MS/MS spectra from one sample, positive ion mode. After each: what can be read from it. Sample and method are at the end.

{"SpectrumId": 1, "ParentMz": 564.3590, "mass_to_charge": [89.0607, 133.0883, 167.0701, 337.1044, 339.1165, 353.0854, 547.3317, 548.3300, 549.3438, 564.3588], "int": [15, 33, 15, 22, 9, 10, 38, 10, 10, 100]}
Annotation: Ion formula C24H54NO13+; adduct and structure open. This scan alone may not settle the call. Eluted at 2.8 min.

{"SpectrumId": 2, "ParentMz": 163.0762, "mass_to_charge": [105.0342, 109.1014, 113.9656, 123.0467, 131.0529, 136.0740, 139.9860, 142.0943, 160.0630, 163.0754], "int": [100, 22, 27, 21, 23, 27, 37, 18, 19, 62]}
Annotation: Ion formula probably C10H11O2+. Possibly formed in the source. Eluted at 2.8 min.

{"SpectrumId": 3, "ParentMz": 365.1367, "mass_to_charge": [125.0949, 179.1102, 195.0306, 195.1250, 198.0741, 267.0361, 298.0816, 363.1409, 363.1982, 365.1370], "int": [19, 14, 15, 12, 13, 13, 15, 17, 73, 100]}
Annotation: Ion formula probably C20H22NaO5+. Another ion of the same compound would help confirm this. Much of the strong signal is not assigned to this ion. Eluted at 2.5 min.

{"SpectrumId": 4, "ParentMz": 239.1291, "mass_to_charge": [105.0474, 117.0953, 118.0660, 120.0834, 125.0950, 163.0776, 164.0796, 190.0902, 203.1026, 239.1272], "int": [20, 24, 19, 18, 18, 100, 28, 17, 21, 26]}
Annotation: Ion formula probably C13H19O4+. This scan alone may not settle the call. Much of the strong signal is not assigned to this ion. Eluted at 2.8 min.

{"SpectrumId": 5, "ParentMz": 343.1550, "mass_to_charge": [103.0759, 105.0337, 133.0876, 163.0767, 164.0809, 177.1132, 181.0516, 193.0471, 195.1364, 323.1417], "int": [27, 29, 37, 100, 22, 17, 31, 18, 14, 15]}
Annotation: Ion formula probably C20H23O5+. (p = 0.54). Eluted at 2.6 min.
Fragment ions: 181.0516: C9H9O4+ (loss of C11H14O); 163.0767: C10H11O2+ (loss of C10H12O3); 105.0337: C7H5O+; 103.0759: C5H11O2+
Ranked candidates for C20H22O5 [M+H]+: Di(propylene glycol) dibenzoate, CC(COCC(C)OC(=O)c1ccccc1)OC(=O)c1ccccc1, p=43%; 3-(3-benzoyloxypropoxy)propyl benzoate, O=C(OCCCOCCCOC(=O)c1ccccc1)c1ccccc1, p=4%; something else, p=53%

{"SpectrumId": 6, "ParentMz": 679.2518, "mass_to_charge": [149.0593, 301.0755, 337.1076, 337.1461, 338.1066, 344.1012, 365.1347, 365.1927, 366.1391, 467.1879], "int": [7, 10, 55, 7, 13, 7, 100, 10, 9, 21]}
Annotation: Ion formula probably C35H35N8O5S+. This scan alone may not settle the call. (p = 0.72). Eluted at 2.4 min.
Ranked candidates for C35H34N8O5S [M+H]+: [C-]#[N+]C(=Cc1cc2c(s1)-c1ccc(N(C)CCOC(=O)NCc3ccc(COc4nc(N)nc5nc[nH]c45)cc3)cc1C2(C)C)C(=O)OC, p=18%; COC(=O)C(C#N)=Cc1cc2c(s1)-c1ccc(N(C)CCOC(=O)NCc3ccc(COc4nc(N)nc5nc[nH]c45)cc3)cc1C2(C)C, p=15%; something else, p=67%

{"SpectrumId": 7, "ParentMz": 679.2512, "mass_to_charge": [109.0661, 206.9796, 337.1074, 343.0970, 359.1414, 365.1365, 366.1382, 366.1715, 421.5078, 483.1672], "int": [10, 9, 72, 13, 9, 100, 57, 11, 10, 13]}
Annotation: Ion formula probably C35H35N8O5S+. This scan alone may not settle the call. (p = 0.72). Eluted at 2.4 min.
Fragment ions: 109.0661: C7H9O+
Ranked candidates for C35H34N8O5S [M+H]+: [C-]#[N+]C(=Cc1cc2c(s1)-c1ccc(N(C)CCOC(=O)NCc3ccc(COc4nc(N)nc5nc[nH]c45)cc3)cc1C2(C)C)C(=O)OC, p=18%; COC(=O)C(C#N)=Cc1cc2c(s1)-c1ccc(N(C)CCOC(=O)NCc3ccc(COc4nc(N)nc5nc[nH]c45)cc3)cc1C2(C)C, p=15%; something else, p=67%

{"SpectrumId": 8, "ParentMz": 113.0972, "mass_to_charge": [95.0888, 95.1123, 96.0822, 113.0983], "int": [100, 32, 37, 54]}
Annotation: Ion formula probably C7H13O+. Eluted at 2.6 min.

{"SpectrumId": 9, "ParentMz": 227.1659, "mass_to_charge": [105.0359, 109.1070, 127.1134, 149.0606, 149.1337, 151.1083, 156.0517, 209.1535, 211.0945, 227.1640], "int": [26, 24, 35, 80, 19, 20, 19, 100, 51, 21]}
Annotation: Ion formula probably C13H23O3+. Eluted at 2.8 min.

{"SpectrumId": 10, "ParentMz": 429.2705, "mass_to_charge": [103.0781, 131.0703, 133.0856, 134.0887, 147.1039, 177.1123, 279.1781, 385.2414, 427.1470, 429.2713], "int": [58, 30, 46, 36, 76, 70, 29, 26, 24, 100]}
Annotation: Ion formula probably C19H41O10+. Eluted at 2.8 min.

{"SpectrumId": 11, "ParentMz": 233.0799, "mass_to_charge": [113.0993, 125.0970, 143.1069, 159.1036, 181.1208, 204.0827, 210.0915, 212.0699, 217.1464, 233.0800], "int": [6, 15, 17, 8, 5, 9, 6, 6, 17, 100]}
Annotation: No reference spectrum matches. No formula scored well. Eluted at 2.6 min.

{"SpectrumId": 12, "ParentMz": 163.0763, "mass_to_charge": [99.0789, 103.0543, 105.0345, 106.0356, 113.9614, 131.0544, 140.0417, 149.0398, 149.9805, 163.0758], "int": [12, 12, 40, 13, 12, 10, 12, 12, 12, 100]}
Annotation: Ion formula probably C10H11O2+. Eluted at 2.3 min.

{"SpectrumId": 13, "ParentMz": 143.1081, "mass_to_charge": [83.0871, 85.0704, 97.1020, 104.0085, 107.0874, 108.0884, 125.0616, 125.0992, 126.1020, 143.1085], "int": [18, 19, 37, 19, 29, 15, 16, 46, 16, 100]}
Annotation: Ion formula C8H15O2+; adduct and structure open. Eluted at 2.7 min.

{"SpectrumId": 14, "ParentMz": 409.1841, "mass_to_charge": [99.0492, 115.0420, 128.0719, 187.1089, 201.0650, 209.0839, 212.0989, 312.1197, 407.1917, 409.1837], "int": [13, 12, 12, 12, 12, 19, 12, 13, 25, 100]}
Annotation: Ion formula probably C19H30NaO8+. Another ion of the same compound would help confirm this. Eluted at 2.3 min.

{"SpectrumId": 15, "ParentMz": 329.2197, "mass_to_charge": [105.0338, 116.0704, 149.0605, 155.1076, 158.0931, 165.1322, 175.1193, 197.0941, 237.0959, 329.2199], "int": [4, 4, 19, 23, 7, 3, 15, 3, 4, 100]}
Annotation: Ion formula probably C15H29N4O4+. Likely class: Carboxylic acids and derivatives. (p = 0.90). Eluted at 2.8 min.
Fragment ions: 329.2199: C15H29N4O4+ (precursor); 197.0941: C9H13N2O3+ (loss of C6H16N2O); 175.1193: C6H15N4O2+ (loss of C9H14O2); 158.0931: C6H12N3O2+ (loss of C9H17NO2); 155.1076: C9H15O2+ (loss of C6H14N4O2); 149.0605: C9H9O2+ (loss of C6H20N4O2); 105.0338: C7H5O+

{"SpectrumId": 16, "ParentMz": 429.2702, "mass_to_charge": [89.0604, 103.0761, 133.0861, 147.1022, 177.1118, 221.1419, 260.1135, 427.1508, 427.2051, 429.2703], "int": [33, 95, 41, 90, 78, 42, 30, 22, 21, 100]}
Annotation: Ion formula probably C19H41O10+. Eluted at 2.8 min.

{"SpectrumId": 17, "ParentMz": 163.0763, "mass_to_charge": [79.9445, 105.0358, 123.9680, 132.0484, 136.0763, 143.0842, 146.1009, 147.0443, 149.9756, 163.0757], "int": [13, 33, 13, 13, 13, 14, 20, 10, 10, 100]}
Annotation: Ion formula probably C10H11O2+. Eluted at 2.6 min.

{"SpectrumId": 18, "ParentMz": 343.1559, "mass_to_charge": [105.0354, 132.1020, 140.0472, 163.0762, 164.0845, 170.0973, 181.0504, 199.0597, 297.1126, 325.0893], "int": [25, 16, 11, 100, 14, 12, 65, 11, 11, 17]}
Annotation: Likely Di(propylene glycol) dibenzoate, CC(COCC(C)OC(=O)c1ccccc1)OC(=O)c1ccccc1 or a close isomer (C20H22O5, [M+H]+). (p = 0.74). Eluted at 2.8 min.
Fragment ions: 297.1126: C18H17O4+ (loss of C2H6O); 199.0597: C9H11O5+ (loss of C11H12); 181.0504: C9H9O4+ (loss of C11H14O); 163.0762: C10H11O2+ (loss of C10H12O3); 105.0354: C7H5O+
Ranked candidates for C20H22O5 [M+H]+: Di(propylene glycol) dibenzoate, CC(COCC(C)OC(=O)c1ccccc1)OC(=O)c1ccccc1, p=43%; 3-(3-benzoyloxypropoxy)propyl benzoate, O=C(OCCCOCCCOC(=O)c1ccccc1)c1ccccc1, p=8%; 2-(2-benzoyloxypropoxy)propyl benzoate, CC(COC(=O)c1ccccc1)OCC(C)OC(=O)c1ccccc1, p=6%; something else, p=43%

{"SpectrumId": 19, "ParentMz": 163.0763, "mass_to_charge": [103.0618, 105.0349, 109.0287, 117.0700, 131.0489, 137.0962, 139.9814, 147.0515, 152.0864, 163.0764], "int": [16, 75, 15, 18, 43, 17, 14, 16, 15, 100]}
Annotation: Ion formula C10H11O2+; adduct and structure open. Possibly formed in the source. Eluted at 2.5 min.

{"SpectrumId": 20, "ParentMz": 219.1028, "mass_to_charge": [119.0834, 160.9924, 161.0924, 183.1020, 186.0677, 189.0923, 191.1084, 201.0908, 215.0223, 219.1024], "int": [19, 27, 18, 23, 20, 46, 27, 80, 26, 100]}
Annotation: Ion formula probably C13H15O3+. Eluted at 2.7 min.

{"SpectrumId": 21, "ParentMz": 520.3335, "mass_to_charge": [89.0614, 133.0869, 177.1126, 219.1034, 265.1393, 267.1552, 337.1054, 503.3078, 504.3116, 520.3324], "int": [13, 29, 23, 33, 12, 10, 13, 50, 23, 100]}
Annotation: Likely undecaethylene glycol, OCCOCCOCCOCCOCCOCCOCCOCCOCCOCCOCCO (C22H46O12, [M+NH4]+). This scan alone may not settle the call. (p = 0.79). Eluted at 2.7 min.
Fragment ions: 520.3324: C22H50NO12+ (precursor); 503.3078: C22H47O12+ (loss of NH3); 219.1034: C13H15O3+; 177.1126: C8H17O4+ from *CCOCCOCCOCCO; 133.0869: C6H13O3+ from *CCOCCOCCO; 89.0614: C4H9O2+ from *CCOCCO
Ranked candidates for C22H46O12 [M+NH4]+: undecaethylene glycol, OCCOCCOCCOCCOCCOCCOCCOCCOCCOCCOCCO, p=79%; something else, p=21%

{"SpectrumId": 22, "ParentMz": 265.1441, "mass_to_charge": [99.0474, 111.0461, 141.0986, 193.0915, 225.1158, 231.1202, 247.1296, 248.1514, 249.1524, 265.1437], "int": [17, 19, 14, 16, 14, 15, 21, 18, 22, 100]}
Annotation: Ion formula probably C15H21O4+. Much of the strong signal is not assigned to this ion. Eluted at 2.4 min.

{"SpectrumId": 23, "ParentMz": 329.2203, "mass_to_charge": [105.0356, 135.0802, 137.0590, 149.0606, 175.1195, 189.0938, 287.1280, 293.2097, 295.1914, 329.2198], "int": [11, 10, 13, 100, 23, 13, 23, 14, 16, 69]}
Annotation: C15H29N4O4+; most likely C15H28N4O4 as [M+H]+. No structure assigned. Likely class: Carboxylic acids and derivatives. This scan alone may not settle the call. (p = 0.90). Eluted at 2.8 min.
Fragment ions: 329.2198: C15H29N4O4+ (precursor); 189.0938: C12H13O2+ (loss of C3H16N4O2); 175.1195: C6H15N4O2+ (loss of C9H14O2); 149.0606: C9H9O2+ (loss of C6H20N4O2); 105.0356: C7H5O+
Ranked candidates for C15H28N4O4 [M+H]+: CCCCCC(=O)CCC(=O)NC(CCCNC(=N)N)C(=O)O (in silico), p=10%; CC(C)CCC(=O)CCC(=O)NC(CCCNC(=N)N)C(=O)O (in silico), p=3%; something else, p=87%

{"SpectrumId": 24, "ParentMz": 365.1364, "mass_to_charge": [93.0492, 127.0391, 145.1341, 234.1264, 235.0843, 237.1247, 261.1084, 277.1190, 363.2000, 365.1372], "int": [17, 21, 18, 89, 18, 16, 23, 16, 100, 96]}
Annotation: Ion formula probably C20H22NaO5+. Another ion of the same compound would help confirm this. Eluted at 2.5 min.

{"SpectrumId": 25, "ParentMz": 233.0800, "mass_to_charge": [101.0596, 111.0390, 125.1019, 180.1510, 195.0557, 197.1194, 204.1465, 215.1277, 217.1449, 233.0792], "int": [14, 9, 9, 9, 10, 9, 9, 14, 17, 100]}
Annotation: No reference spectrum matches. No formula scored well. Eluted at 2.7 min.

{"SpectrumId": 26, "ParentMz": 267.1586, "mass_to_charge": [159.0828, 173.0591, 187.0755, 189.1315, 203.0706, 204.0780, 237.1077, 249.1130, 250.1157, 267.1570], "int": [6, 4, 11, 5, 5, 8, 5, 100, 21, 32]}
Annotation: Ion formula probably C15H23O4+. This scan alone may not settle the call. Much of the strong signal is not assigned to this ion. Eluted at 2.6 min.

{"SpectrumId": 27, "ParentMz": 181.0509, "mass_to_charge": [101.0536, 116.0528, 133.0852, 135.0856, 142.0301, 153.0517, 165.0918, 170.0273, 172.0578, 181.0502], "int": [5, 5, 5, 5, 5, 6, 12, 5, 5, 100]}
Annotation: Ion formula probably C9H9O4+. Eluted at 2.8 min.

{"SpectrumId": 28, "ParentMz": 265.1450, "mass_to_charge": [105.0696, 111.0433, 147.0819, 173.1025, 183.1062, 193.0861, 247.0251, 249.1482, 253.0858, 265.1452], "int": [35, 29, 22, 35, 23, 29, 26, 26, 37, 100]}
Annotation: Ion formula probably C15H21O4+. Much of the strong signal is not assigned to this ion. Eluted at 2.4 min.

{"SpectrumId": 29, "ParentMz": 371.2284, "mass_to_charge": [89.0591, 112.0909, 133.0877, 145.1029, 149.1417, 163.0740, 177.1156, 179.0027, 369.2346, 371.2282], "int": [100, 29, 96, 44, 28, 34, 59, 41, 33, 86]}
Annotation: Ion formula C16H35O9+; adduct and structure open. This scan alone may not settle the call. Much of the strong signal is not assigned to this ion. Eluted at 2.4 min.

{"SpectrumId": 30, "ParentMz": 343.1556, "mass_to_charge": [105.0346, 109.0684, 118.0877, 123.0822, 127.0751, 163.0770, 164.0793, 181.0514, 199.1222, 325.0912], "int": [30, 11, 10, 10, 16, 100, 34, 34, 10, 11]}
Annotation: Tentatively Di(propylene glycol) dibenzoate, CC(COCC(C)OC(=O)c1ccccc1)OC(=O)c1ccccc1 or a related isomer (C20H22O5, [M+H]+). (p = 0.57). Eluted at 2.4 min.
Fragment ions: 181.0514: C9H9O4+ (loss of C11H14O); 163.0770: C10H11O2+ (loss of C10H12O3); 127.0751: C7H11O2+; 123.0822: C8H11O+; 105.0346: C7H5O+
Ranked candidates for C20H22O5 [M+H]+: Di(propylene glycol) dibenzoate, CC(COCC(C)OC(=O)c1ccccc1)OC(=O)c1ccccc1, p=43%; 3-(3-benzoyloxypropoxy)propyl benzoate, O=C(OCCCOCCCOC(=O)c1ccccc1)c1ccccc1, p=8%; 2-(2-benzoyloxypropoxy)propyl benzoate, CC(COC(=O)c1ccccc1)OCC(C)OC(=O)c1ccccc1, p=6%; something else, p=43%

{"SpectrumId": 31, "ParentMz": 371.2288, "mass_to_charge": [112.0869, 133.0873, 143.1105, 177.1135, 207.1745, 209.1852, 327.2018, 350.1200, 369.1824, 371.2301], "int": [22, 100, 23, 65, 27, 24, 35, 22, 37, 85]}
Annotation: Ion formula probably C16H35O9+. This scan alone may not settle the call. Eluted at 2.4 min.

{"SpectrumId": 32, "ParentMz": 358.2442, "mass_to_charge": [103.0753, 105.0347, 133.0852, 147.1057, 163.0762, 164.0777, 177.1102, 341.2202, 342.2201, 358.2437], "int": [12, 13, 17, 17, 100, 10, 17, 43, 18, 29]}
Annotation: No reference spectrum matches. No formula scored well. Precursor loses NH3 to 341.2202. Eluted at 2.5 min.

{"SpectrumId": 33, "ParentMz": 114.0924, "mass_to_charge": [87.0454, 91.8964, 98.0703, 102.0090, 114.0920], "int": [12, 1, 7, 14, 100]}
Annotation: Ion formula probably C6H12NO+. Eluted at 2.4 min.

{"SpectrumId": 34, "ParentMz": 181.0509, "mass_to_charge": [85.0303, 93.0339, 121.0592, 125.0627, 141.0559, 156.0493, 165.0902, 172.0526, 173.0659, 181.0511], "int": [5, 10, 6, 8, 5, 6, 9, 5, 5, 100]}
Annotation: Ion formula probably C9H9O4+. Possibly formed in the source. Eluted at 2.7 min.

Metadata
Species: Homo sapiens
Instrument: maXis
Preparation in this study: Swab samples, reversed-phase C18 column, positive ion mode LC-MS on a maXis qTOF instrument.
Method: C18 column, positive mode, maXis
Material: skin swab, hand
Title: Surferbiome Morocco
Tags: surferbiome, americangut
